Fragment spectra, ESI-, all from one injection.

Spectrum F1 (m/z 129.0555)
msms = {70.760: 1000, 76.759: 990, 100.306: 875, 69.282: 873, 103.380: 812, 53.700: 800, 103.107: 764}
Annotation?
Ion formula C6H9O3-; adduct and structure open. This scan alone may not settle the call. Some main peaks are unassigned, so the spectrum may be mixed. Elutes at 14.3 min. CE 35.

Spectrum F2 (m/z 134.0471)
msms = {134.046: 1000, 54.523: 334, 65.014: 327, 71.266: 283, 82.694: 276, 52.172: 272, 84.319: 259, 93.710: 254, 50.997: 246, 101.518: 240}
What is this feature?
Ion formula C5H4N5-; adduct and structure open. This scan alone may not settle the call. Some main peaks are unassigned, so the spectrum may be mixed. Elutes at 14.3 min. CE 35.

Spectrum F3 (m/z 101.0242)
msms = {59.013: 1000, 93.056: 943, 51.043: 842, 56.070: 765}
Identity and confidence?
Ion formula C4H5O3-; adduct and structure open. Some main peaks are unassigned, so the spectrum may be mixed. Elutes at 14.3 min. CE 35.

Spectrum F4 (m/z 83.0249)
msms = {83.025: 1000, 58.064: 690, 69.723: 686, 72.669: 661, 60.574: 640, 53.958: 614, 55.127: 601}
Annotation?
Tentative composition C3H3N2O-. This scan alone may not settle the call. Some main peaks are unassigned, so the spectrum may be mixed. Elutes at 14.3 min. CE 35.

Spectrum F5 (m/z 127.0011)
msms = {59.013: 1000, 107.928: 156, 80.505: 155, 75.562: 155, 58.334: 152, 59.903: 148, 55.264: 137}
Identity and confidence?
Likely formula C3H6O4 ([M+Na-2H]-, ion C3H4NaO4-). This ion alone may not settle the call. Estimated probability 0.88. Elutes at 14.3 min. CE 35.
Fragment ions: 59.013: C2H3O2- loss of CHNaO2

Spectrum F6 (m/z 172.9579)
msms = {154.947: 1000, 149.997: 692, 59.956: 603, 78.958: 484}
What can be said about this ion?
Reads as inorganic or metal-containing ion. Estimated probability 0.65. Elutes at 14.4 min. CE 35.

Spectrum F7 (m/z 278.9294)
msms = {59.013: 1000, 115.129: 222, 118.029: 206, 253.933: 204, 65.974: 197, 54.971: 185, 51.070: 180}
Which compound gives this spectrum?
Probably not a sample metabolite as such: salt cluster ion, C4H6O8ClNaK-. This scan alone may not settle the call. Estimated probability 0.95. Elutes at 14.3 min. CE 35.

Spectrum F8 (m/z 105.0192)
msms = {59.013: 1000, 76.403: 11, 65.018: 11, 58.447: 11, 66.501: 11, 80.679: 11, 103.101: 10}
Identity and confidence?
Ion formula C3H5O4-; adduct and structure open. Estimated probability 1.00. Elutes at 14.3 min. CE 35.
Fragment ions: 59.013: C2H3O2- loss of CH2O2

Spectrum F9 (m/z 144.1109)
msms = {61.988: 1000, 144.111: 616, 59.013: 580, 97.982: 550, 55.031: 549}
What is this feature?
Tentative composition C8H15O2-. What was isolated is the M+1 isotope of that ion. Elutes at 14.3 min. CE 35.

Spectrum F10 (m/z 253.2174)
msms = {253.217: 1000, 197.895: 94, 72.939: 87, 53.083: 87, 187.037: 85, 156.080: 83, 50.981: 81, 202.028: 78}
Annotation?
Tentative composition C16H29O2-. Elutes at 14.3 min. CE 35.

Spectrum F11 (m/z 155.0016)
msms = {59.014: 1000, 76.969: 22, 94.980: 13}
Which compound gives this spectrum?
Tentative composition C3H7O5S-. The call may need more than this one scan. Estimated probability 0.84. Elutes at 14.3 min. CE 35.
Fragment ions: 59.014: C2H3O2- loss of CH4O3S
Possible structures for C3H8O5S [M-H]- (probability): LLQ, O=S(=O)(O)CC(O)CO 0.45 | 2,2-dihydroxypropane-1-sulfonic acid, CC(O)(O)CS(=O)(=O)O 0.03 | not listed 0.52

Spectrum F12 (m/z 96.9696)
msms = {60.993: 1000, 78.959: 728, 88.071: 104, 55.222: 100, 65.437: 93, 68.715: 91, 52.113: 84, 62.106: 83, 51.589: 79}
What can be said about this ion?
Likely formula CH3ClO3 ([M-H]-, ion CH2ClO3-). Estimated probability 0.70. Elutes at 14.4 min. CE 35.
Fragment ions: 78.959: CClO2- loss of H2O | 60.993: CHO3- loss of HCl
Possible structures (probability): chloromethanetriol, OC(O)(O)Cl as [M-H]- 0.26 | Carbonic acid, O=C(O)O as [M+Cl]- 0.06 | not listed 0.68

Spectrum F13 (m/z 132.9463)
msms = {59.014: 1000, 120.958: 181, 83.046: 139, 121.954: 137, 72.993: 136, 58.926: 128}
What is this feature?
Tentative composition CH3Cl2O3-. This ion alone may not settle the call. Some main peaks are unassigned, so the spectrum may be mixed. Elutes at 14.3 min. CE 35.

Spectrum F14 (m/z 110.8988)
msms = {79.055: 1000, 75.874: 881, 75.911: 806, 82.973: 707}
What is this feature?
Reads as inorganic or metal-containing ion. Estimated probability 0.65. The spectrum may be mixed. Elutes at 14.2 min. CE 35.

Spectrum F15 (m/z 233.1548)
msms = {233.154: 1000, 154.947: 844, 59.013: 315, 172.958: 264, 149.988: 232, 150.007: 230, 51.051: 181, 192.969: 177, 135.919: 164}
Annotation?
Tentative composition C15H21O2-. This scan alone may not settle the call. Some main peaks are unassigned, so the spectrum may be mixed. Elutes at 14.3 min. CE 35.

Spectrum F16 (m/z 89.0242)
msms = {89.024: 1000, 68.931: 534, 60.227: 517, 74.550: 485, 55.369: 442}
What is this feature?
Ion formula C3H5O3-; adduct and structure open. This scan alone may not settle the call. Some main peaks are unassigned, so the spectrum may be mixed. Elutes at 14.3 min. CE 35.

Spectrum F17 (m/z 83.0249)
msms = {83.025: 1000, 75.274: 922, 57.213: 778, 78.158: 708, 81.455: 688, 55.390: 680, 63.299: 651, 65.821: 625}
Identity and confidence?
Tentative composition C3H3N2O-. This scan alone may not settle the call. Some main peaks are unassigned, so the spectrum may be mixed. Elutes at 14.2 min. CE 35.

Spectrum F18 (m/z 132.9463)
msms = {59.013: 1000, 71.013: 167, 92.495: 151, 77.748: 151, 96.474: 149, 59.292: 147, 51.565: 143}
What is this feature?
Tentative composition CH3Cl2O3-. This ion alone may not settle the call. Some main peaks are unassigned, so the spectrum may be mixed. Elutes at 14.3 min. CE 35.

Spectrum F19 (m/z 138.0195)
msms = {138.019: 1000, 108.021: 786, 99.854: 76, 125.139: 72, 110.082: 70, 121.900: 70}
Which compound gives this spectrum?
Likely formula C6H5NO3 ([M-H]-, ion C6H4NO3-). Elutes at 14.3 min. CE 35.

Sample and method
Sample origin: Vibrio cholerae
Mass spectrometer: Thermo Fusion Orbitrap
Strain: N16961 background
Material: bacterial cells
Method: hilic neg
This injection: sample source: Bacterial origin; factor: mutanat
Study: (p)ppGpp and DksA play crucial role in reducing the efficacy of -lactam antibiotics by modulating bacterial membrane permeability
